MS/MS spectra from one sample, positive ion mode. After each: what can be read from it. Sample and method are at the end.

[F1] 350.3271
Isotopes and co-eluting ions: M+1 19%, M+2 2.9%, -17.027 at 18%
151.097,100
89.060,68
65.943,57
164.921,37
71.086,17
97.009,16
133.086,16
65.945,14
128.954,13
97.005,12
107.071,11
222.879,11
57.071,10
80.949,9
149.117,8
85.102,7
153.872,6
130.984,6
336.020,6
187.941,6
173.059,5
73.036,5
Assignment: Likely formula C19H40O4 ([M+NH4]+, ion C19H44NO4+). Class: Organooxygen compounds. Confidence 0.89. Eluted at 523 s. Energy setting: 27.5.
Chance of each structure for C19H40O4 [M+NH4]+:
  2-[2-(2-tridecoxyethoxy)ethoxy]ethanol, CCCCCCCCCCCCCOCCOCCOCCO: 0.49
  2-[2-(2-tridecan-2-yloxyethoxy)ethoxy]ethanol, CCCCCCCCCCCC(C)OCCOCCOCCO: 0.05
  not listed: 0.46
Peaks:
  m/z 57.071 C4H9+
  m/z 71.086 C5H11+
  m/z 85.102 C6H13+
  m/z 107.071 C4H11O3+
  m/z 149.117 C7H17O3+
  m/z 151.097 C6H15O4+

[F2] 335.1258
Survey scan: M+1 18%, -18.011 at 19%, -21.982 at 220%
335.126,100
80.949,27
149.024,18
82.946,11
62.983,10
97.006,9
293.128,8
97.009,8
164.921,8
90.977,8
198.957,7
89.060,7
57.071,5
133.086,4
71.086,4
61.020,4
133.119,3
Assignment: Ion formula C19H20NaO4+; adduct and structure open. This ion alone may not settle the call. Eluted at 525 s. Energy setting: 27.5.

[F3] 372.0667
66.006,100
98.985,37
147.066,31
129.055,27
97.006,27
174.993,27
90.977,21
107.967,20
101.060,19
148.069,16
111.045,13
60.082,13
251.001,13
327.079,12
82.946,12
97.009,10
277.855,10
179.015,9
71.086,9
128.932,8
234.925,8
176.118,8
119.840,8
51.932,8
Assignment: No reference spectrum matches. No confident formula. By mass alone: 147.066 C6H11O4+, 129.055 C6H9O3+, 111.045 C6H7O2+, 101.060 C5H9O2+. The spectrum may be mixed. Eluted at 522 s. Energy setting: 27.5.

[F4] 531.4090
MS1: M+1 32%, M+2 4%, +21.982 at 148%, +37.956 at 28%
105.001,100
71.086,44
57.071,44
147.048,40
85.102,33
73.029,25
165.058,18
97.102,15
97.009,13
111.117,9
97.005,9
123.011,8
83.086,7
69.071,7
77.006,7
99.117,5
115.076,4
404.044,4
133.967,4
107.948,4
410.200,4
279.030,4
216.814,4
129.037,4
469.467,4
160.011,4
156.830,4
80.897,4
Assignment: Likely CCCCCCCCCCCCOC(=O)CCSCCC(=O)OCCCCCCC(O)CCCCC or a close isomer (C30H58O5S, [M+H]+). Confidence 0.82. Eluted at 520 s. Energy setting: 27.5.
Chance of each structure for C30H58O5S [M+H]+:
  Didodecyl 3,3'-sulphinylbispropionate, CCCCCCCCCCCCOC(=O)CC[S+]([O-])CCC(=O)OCCCCCCCCCCCC: 0.30
  CCCCCCCCCCCCOC(=O)CCSCCC(=O)OCCCCCCC(O)CCCCC: 0.05
  CCCCCCCCCCCCOC(=O)CCSCC(O)C(=O)OCCCCCCCCCCCC: 0.04
  CC(C)CCCCCCCCCOC(=O)CC[S+]([O-])CCC(=O)OCCCCCCCCCC(C)C (in silico): 0.03
  CCCCCCCCCCCCOC(=O)CCSCCC(=O)OCCCCCCCCCCCCO (in silico): 0.03
  not listed: 0.55
Peaks:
  m/z 57.071 C4H9+
  m/z 69.071 C5H9+
  m/z 71.086 C5H11+
  m/z 73.029 C3H5O2+
  m/z 77.006 C2H5OS+
  m/z 83.086 C6H11+
  m/z 85.102 C6H13+
  m/z 97.102 C7H13+
  m/z 99.117 C7H15+
  m/z 105.001 C3H5O2S+
  m/z 111.117 C8H15+
  m/z 115.076 C6H11O2+
  m/z 123.011 C3H7O3S+
  m/z 147.048 C6H11O2S+
  m/z 165.058 C6H13O3S+

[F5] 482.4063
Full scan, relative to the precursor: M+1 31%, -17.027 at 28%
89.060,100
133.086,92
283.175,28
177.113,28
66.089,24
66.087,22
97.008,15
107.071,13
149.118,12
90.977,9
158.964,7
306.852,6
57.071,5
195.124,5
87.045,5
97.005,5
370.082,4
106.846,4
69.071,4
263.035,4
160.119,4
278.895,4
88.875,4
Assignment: Likely formula C25H52O7 ([M+NH4]+, ion C25H56NO7+). Confidence 0.87. Eluted at 523 s. Energy setting: 27.5.
Chance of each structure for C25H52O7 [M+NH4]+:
  CCCCCCCCCCCCCOCCOCCOCCOCCOCCOCCO: 0.27
  CCCCCCCCCCCC(C)OCCOCCOCCOCCOCCOCCO (in silico): 0.08
  not listed: 0.65
Peaks:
  m/z 57.071 C4H9+
  m/z 69.071 C5H9+
  m/z 87.045 C4H7O2+
  m/z 107.071 C4H11O3+
  m/z 149.118 C7H17O3+
  m/z 195.124 C8H19O5+
  m/z 283.175 C12H27O7+

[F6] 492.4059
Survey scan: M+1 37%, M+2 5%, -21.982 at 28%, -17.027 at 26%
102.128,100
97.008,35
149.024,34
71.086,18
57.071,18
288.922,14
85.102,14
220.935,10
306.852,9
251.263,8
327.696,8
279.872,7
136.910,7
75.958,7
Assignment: Ion formula probably C30H54NO4+. Confidence 0.90. Eluted at 526 s. Energy setting: 27.5.
Peaks:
  m/z 57.071 C4H9+
  m/z 71.086 C5H11+
  m/z 85.102 C6H13+
  m/z 149.024 C8H5O3+

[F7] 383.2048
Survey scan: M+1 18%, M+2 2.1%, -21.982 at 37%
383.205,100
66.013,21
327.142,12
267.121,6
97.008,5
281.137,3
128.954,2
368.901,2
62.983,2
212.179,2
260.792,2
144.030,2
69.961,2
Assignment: Ion formula C18H32NaO7+; adduct and structure open. A better scan would help confirm this. Eluted at 522 s. Energy setting: 27.5.

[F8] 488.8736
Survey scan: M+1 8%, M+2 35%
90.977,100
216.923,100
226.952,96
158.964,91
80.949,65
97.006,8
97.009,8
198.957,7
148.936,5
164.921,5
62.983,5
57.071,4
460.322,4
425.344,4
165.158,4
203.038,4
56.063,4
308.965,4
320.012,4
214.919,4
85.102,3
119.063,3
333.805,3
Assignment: Reads as inorganic or metal-containing ion. Confidence 0.80. Eluted at 525 s. Energy setting: 27.5.

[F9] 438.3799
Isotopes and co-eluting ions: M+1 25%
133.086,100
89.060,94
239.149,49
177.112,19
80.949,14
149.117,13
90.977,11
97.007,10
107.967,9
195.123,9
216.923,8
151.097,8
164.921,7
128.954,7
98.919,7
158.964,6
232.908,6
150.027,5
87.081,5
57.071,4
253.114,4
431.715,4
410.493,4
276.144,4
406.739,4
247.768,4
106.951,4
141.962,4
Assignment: Likely formula C23H48O6 ([M+NH4]+, ion C23H52NO6+). Class: Organooxygen compounds. Confidence 0.86. Eluted at 520 s. Energy setting: 27.5.
Chance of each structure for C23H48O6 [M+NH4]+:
  2-[2-[2-[2-(2-tridecoxyethoxy)ethoxy]ethoxy]ethoxy]ethanol, CCCCCCCCCCCCCOCCOCCOCCOCCOCCO: 0.13
  CCCCCCCCCCCC(C)OCCOCCOCCOCCOCCO (in silico): 0.08
  CCCCCCCC(CCCCC)OCCOCCOCCOCCOCCO: 0.03
  not listed: 0.76
Peaks:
  m/z 57.071 C4H9+
  m/z 87.081 C5H11O+
  m/z 149.117 C7H17O3+
  m/z 151.097 C6H15O4+
  m/z 195.123 C8H19O5+
  m/z 239.149 C10H23O6+

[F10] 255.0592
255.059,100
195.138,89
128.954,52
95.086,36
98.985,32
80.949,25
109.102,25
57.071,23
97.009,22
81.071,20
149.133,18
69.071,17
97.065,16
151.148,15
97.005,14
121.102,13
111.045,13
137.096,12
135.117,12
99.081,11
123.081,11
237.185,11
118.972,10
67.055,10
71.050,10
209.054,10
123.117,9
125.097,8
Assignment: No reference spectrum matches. No confident formula. The spectrum may be mixed. Eluted at 523 s. Energy setting: 27.5.

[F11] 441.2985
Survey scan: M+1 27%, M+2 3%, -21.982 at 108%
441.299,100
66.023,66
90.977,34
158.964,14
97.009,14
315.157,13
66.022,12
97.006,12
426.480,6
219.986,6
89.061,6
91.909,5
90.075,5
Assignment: Ion formula C26H42NaO4+; adduct and structure open. A better scan would help confirm this. Much of the strong signal is not assigned to this ion. Eluted at 521 s. Energy setting: 27.5.

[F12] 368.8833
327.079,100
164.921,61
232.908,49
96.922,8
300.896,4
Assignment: Reads as inorganic or metal-containing ion. Confidence 0.80. The spectrum may be mixed. Eluted at 521 s. Energy setting: 27.5.

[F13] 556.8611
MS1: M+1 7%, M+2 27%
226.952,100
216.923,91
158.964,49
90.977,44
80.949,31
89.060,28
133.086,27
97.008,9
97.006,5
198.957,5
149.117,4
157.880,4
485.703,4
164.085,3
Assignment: Reads as inorganic or metal-containing ion. Confidence 0.80. Eluted at 520 s. Energy setting: 27.5.

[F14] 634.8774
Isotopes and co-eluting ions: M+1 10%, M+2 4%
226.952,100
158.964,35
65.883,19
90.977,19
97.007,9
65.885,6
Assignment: Reads as inorganic or metal-containing ion. Confidence 0.80. Eluted at 526 s. Energy setting: 27.5.

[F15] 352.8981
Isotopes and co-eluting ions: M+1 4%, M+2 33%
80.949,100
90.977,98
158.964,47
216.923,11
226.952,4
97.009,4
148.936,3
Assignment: Reads as inorganic or metal-containing ion. Confidence 0.80. Eluted at 525 s. Energy setting: 27.5.

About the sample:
Sample origin: Homo sapiens
Instrument: Thermo Q Exactive Orbitrap
Strain: TERT-hWA
Material: Adipocyte spheroids
Method: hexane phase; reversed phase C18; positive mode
Treatment: adipogenic differentiation cocktail
Time: day 0
Extract: hexane phase
Study: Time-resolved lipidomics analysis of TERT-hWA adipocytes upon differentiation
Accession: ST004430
